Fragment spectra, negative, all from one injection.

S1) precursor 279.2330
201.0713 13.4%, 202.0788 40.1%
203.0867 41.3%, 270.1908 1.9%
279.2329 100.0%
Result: Best ion formula, uncertain: C18H31O2-. tR 123 s. Collision energy 40.

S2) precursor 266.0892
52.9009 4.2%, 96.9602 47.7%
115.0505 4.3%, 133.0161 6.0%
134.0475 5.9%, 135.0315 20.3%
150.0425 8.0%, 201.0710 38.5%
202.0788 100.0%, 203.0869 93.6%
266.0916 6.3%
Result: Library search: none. Formula: undetermined. Fragments with one fitting formula: 135.0315 C5H3N4O-, 134.0475 C5H4N5-. The spectrum may be mixed. tR 122 s. Collision energy 50.

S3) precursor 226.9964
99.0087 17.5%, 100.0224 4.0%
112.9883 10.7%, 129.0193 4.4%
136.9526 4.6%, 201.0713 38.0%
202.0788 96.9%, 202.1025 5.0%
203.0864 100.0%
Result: Best ion formula, uncertain: C6H8ClO7-. Another ion of the same compound would help confirm this. Some main peaks are unassigned, so the spectrum may be mixed. tR 116 s. Collision energy 40.

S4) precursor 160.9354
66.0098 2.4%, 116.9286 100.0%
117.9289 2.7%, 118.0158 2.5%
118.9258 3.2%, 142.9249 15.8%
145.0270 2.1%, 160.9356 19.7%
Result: Likely inorganic or metal-containing ion. tR 123 s. Collision energy 40.

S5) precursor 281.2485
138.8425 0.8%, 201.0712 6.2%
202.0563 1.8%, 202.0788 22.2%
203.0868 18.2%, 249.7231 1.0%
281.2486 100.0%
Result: Ion formula C18H33O2-; adduct and structure open. tR 119 s. Collision energy 40.

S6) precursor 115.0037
59.0138 100.0% C2H3O2- (C2O2 lost), 84.9387 18.7%
87.0087 19.8% C3H3O3- (CO lost), 99.9257 97.9%
115.0035 21.1% precursor
Result: Ion C4H3O4-, likely [M-H]- of C4H4O4; structure open. The spectrum may be mixed. tR 120 s. Collision energy 10.
Possible structures for C4H4O4 [M-H]- (probability): Fumaric acid, O=C(O)C=CC(=O)O: 0.24; 3,4-dihydroxycyclobutane-1,2-dione, O=C1C(=O)C(O)C1O: 0.04; Glycolide, O=C1COC(=O)CO1: 0.04; 4-hydroxy-2,3-dioxobutanal, O=CC(=O)C(=O)CO (in silico): 0.03; other: 0.65

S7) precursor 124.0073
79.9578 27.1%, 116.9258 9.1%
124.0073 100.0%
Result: Ion C2H6NO3S-, likely [M-H]- of C2H7NO3S; structure open. This scan alone may not settle the call. tR 120 s. Collision energy 30.
Possible structures for C2H7NO3S [M-H]- (probability): Taurine, NCCS(=O)(=O)O: 0.39; dimethylsulfamic acid, CN(C)S(=O)(=O)O: 0.04; N-hydroxyethanesulfonimidic acid, CCS(=O)(O)=NO: 0.03; other: 0.54

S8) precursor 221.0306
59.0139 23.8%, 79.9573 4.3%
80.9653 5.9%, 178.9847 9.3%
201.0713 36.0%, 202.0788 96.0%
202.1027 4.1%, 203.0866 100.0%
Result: Best ion formula, uncertain: C7H9O8-. Another ion of the same compound would help confirm this. Some main peaks are unassigned, so the spectrum may be mixed. tR 115 s. Collision energy 50.

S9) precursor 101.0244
55.0190 100.0% C3H3O- (CH2O2 lost), 80.0825 59.2%
101.0246 66.6% precursor
Result: Ion formula C4H5O3-; adduct and structure open. This scan alone may not settle the call. tR 122 s. Collision energy 40.

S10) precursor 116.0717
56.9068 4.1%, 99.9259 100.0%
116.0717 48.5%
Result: Ion formula C5H10NO2-; adduct and structure open. This scan alone may not settle the call. Some main peaks are unassigned, so the spectrum may be mixed. tR 120 s. Collision energy 30.

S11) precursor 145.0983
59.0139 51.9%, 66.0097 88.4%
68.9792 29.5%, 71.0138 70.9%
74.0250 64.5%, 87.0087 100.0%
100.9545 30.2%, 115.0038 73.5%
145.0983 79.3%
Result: Ion formula C6H13N2O2-; adduct and structure open. The spectrum may be mixed. tR 124 s. Collision energy 30.

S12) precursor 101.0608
55.0191 23.0% C3H3O- (C2H6O lost), 73.0294 16.3% C3H5O2- (C2H4 lost)
101.0609 100.0% precursor
Result: Ion C5H9O2-, likely [M-H]- of C5H10O2; structure open. The spectrum may be mixed. tR 121 s. Collision energy 50.

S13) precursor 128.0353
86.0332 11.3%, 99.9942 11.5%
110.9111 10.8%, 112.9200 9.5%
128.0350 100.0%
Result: Ion formula C5H6NO3-; adduct and structure open. tR 121 s. Collision energy 20.

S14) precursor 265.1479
79.9573 2.3%, 96.9601 100.0% HO4S- (C12H24 lost)
201.0712 11.1%, 202.0788 33.0%
203.0867 27.9%, 265.1479 88.4% precursor
Result: Likely Dodecyl sulfate, CCCCCCCCCCCCOS(=O)(=O)O or a close isomer (C12H26O4S, [M-H]-). Likely class: Organic sulfuric acids and derivatives. tR 115 s. Collision energy 40.
Possible structures for C12H26O4S [M-H]- (probability): Dodecyl sulfate, CCCCCCCCCCCCOS(=O)(=O)O: 0.84; other: 0.16

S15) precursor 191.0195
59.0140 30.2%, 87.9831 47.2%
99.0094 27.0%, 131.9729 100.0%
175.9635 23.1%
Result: Ion formula C6H7O7-; adduct and structure open. Some main peaks are unassigned, so the spectrum may be mixed. tR 113 s. Collision energy 30.

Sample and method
MS platform: Thermo Orbitrap Exploris 120
Preparation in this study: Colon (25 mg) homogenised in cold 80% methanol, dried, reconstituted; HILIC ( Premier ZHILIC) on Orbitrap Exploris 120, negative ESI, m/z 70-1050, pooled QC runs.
This injection: run type: pooled QC; material: Colon; chromatography: HILIC; Premier ZHILIC column (2.1 × 100 mm, 1.7 μm)
Title: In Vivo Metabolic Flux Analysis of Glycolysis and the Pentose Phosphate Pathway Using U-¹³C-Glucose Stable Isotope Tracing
